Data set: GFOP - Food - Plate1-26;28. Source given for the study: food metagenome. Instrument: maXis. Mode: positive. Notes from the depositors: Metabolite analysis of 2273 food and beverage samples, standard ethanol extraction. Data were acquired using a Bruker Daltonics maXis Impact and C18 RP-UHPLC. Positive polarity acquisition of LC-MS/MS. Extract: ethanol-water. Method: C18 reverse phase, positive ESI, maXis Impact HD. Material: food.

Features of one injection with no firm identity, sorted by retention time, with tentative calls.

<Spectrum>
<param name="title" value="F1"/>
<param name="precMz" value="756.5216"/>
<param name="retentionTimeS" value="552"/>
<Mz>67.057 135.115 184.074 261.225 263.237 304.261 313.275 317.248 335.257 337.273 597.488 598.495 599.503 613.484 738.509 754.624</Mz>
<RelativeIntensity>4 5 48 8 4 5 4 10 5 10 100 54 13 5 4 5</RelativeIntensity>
<assignment>"" "" "C5H15NO4P+" "" "" "" "" "C21H33O2+" "" "" "" "C39H66O4+•" "C39H67O4+" "C39H65O5+" "" ""</assignment>
</Spectrum>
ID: Tentatively the lipid PE 36:4;O (C41H74NO9P, [M+H]+).

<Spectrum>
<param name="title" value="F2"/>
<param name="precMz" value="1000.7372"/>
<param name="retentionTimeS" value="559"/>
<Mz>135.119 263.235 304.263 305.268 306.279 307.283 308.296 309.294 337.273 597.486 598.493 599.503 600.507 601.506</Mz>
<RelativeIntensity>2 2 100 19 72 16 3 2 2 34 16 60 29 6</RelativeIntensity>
<assignment>"" "" "C20H34NO+" "" "C20H36NO+" "" "" "" "" "C32H70O7P+" "" "C39H67O4+" "" ""</assignment>
</Spectrum>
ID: C59H103NO9P+; most likely C59H102NO9P as [M+H]+. No structure assigned.
Candidates for C59H102NO9P [M+H]+, with the chance of each: CCC=CCC=CCC=CCCCCCCCC(=O)OC(COC(=O)CCCCCCCC=CCC=CCCCCC)COP(=O)(O)OCCNC(=O)CCCCCCCC=CCC=CCCCCC, p=12%; none of these, p=88%

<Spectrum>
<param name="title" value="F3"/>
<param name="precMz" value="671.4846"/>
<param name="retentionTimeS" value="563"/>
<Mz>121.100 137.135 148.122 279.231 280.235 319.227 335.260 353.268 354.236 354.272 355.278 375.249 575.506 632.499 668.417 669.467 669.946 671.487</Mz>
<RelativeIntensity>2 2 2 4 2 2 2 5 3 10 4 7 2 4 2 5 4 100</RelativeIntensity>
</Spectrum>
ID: Best ion formula, uncertain: C39H68NaO7+. A better scan would help confirm this.

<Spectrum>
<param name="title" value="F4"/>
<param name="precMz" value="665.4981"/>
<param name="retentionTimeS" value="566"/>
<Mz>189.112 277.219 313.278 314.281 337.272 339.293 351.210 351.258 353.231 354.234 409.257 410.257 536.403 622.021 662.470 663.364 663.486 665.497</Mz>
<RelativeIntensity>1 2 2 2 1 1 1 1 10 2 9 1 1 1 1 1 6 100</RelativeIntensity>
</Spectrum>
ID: Best ion formula, uncertain: C37H70NaO8+. A better scan would help confirm this.

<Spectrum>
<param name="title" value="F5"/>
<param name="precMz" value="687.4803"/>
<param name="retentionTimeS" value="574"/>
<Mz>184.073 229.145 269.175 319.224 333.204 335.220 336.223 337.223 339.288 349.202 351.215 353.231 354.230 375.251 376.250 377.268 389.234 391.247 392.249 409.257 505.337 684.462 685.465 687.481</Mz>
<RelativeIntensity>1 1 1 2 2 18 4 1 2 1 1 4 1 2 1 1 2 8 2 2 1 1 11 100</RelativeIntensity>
<assignment>"" "" "" "C18H32NaO3+" "C18H30NaO4+" "C18H32NaO4+" "" "" "C19H40NaO3+" "" "C18H32NaO5+" "C18H34NaO5+" "" "C21H36NaO4+" "" "" "C23H33O5+" "C21H36NaO5+" "" "C21H38NaO6+" "" "" "" "C39H68NaO8+ (precursor)"</assignment>
</Spectrum>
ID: Best ion formula, uncertain: C39H68NaO8+. Another ion of the same compound would help confirm this.

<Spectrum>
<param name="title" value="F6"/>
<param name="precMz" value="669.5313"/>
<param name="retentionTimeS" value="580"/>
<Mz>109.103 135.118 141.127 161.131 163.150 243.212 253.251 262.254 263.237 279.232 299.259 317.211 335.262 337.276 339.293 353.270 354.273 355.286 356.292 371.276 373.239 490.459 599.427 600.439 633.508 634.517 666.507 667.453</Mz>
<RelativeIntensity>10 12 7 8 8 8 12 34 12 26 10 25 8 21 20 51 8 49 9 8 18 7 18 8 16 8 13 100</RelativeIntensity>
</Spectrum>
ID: Best ion formula, uncertain: C39H73O8+. Another ion of the same compound would help confirm this.

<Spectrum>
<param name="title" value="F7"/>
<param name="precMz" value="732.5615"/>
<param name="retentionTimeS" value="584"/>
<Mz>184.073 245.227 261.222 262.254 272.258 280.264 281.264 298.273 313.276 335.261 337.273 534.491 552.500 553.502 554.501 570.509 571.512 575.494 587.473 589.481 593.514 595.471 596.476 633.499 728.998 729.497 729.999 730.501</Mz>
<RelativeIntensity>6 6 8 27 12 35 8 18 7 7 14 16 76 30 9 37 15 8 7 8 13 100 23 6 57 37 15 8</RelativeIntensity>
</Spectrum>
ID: Composition C40H78NO10+; not identified further.

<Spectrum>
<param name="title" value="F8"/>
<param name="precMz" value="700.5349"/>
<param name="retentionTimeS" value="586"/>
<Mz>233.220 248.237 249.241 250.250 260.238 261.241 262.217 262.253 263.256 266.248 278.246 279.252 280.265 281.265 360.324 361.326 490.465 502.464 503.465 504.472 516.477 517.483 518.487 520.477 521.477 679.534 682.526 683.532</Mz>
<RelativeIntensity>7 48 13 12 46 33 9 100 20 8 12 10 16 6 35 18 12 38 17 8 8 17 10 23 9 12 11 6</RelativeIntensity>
<assignment>"" "C17H30N+" "" "" "C18H30N+" "" "C17H28NO+" "C18H32N+" "" "C17H32NO+" "" "" "" "" "" "" "" "C33H60NO2+" "" "" "C34H62NO2+" "C31H65O5+" "" "" "" "" "C39H72NO8+ (H2O lost)" ""</assignment>
</Spectrum>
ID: Likely the lipid HexCer 33:2;O3 (C39H73NO9, [M+H]+).

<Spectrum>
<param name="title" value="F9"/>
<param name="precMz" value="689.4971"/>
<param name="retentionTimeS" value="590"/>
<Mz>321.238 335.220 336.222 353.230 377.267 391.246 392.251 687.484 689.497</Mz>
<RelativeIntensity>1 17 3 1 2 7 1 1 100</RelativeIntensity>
<assignment>"" "C18H32NaO4+" "" "" "C21H38NaO4+" "C21H36NaO5+" "" "" "C39H70NaO8+ (precursor)"</assignment>
</Spectrum>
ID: C39H70NaO8+; most likely C39H70O8 as [M+Na]+. No structure assigned.

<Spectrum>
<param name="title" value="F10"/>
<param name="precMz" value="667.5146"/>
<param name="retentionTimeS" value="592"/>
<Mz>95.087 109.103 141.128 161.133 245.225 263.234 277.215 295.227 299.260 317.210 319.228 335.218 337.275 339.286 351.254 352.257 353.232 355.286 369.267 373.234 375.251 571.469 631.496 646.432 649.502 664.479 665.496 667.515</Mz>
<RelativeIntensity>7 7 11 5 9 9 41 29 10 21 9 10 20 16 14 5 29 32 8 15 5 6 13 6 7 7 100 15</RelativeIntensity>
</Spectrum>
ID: Best ion formula, uncertain: C39H71O8+.

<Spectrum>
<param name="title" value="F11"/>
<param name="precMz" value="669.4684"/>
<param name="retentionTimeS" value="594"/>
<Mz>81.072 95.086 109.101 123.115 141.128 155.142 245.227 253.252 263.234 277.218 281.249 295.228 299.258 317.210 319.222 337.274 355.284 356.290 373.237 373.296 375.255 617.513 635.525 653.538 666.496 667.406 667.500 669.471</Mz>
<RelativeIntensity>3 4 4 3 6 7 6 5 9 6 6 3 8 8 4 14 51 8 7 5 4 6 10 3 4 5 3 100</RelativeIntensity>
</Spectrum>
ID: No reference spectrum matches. No formula scored well. Fragments with one fitting formula: 141.128 C9H17O+, 95.086 C7H11+.

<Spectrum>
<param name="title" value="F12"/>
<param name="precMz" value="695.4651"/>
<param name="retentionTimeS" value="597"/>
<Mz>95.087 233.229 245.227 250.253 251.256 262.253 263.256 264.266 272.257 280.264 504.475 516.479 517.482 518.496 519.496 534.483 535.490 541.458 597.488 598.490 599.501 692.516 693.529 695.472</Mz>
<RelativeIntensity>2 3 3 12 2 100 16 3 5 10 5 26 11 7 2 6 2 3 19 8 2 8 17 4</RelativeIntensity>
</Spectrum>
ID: Composition C39H68O8P+; not identified further. A better scan would help confirm this. Much of the strong signal is not assigned to this ion.

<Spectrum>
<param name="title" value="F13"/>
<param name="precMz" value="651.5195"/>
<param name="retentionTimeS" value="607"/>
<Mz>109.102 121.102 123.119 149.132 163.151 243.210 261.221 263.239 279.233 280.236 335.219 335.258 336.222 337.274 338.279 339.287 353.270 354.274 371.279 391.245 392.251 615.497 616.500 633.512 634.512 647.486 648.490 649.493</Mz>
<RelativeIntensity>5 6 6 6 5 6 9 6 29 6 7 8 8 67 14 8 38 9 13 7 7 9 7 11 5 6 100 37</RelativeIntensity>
<assignment>"C8H13+" "C9H13+" "" "C11H17+" "" "" "" "" "C18H31O2+" "" "" "C21H35O3+" "" "C21H37O3+" "" "" "C21H37O4+" "" "C21H39O5+" "" "" "C39H67O5+ (2 H2O lost)" "" "C39H69O6+ (H2O lost)" "" "" "" ""</assignment>
</Spectrum>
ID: Composition C39H71O7+; not identified further.

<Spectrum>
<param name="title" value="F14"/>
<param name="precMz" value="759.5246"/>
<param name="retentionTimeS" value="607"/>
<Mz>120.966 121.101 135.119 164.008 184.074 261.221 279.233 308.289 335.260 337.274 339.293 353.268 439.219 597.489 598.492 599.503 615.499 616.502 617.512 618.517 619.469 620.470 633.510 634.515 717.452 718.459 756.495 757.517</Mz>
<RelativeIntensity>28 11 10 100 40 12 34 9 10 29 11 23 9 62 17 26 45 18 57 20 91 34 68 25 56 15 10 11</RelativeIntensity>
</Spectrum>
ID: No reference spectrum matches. No formula scored well. Fragments with one fitting formula: 121.101 C9H13+.

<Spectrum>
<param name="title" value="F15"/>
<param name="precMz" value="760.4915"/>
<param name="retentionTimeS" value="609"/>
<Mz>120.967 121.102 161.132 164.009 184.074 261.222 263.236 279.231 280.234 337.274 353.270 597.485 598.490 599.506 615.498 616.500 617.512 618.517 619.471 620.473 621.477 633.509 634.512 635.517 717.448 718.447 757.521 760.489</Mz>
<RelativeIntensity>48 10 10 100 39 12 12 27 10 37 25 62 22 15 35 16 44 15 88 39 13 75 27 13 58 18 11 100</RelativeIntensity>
<assignment>"" "" "C12H17+" "" "C5H15NO4P+" "C18H29O+" "" "C18H31O2+" "" "C21H37O3+" "C21H37O4+" "" "" "C39H67O4+" "C39H67O5+" "" "" "" "" "" "" "" "" "" "C41H66O8P+ (C2H5N lost)" "C40H65NO8P+ (C3H6 lost)" "" "C43H71NO8P+ (precursor)"</assignment>
</Spectrum>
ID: Best ion formula, uncertain: C43H71NO8P+.

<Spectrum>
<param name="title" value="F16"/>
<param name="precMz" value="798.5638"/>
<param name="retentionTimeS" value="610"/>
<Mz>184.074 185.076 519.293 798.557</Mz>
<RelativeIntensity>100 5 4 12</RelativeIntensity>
<assignment>"C5H15NO4P+" "" "" "C44H81NO9P+ (precursor)"</assignment>
</Spectrum>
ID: C44H81NO9P+; most likely C44H80NO9P as [M+H]+. No structure assigned. Class: Glycerophospholipids.

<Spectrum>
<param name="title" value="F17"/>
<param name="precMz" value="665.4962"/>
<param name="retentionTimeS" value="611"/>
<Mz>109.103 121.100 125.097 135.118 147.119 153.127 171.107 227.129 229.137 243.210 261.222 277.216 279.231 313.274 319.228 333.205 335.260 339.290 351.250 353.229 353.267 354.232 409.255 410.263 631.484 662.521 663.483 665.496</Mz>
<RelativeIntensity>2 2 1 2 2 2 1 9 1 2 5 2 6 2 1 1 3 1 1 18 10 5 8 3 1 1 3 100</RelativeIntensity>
<assignment>"" "" "C8H13O+" "" "" "C10H17O+" "" "C12H19O4+" "" "C18H27+" "C18H29O+" "C18H29O2+" "C16H32NaO2+" "C19H37O3+" "C20H31O3+" "C18H30NaO4+" "" "C21H39O3+" "C19H36NaO4+" "C18H34NaO5+" "C19H38NaO4+" "" "C21H38NaO6+" "" "" "" "" "C37H70NaO8+ (precursor)"</assignment>
</Spectrum>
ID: Best ion formula, uncertain: C37H70NaO8+. Another ion of the same compound would help confirm this.

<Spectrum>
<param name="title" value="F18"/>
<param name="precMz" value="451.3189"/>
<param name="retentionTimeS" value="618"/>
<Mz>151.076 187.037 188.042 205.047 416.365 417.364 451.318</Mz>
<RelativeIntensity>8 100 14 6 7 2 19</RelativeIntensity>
<assignment>"C9H11O2+" "C9H8NaO3+" "" "" "" "" "C28H44NaO3+ (precursor)"</assignment>
</Spectrum>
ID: Best ion formula, uncertain: C28H44NaO3+. Another ion of the same compound would help confirm this.

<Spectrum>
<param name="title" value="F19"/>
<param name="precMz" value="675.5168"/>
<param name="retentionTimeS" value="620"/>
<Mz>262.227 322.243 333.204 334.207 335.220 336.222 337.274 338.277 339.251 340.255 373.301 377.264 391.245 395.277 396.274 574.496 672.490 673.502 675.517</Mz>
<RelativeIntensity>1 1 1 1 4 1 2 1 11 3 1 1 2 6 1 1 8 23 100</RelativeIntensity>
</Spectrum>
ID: Best ion formula, uncertain: C39H72NaO7+.
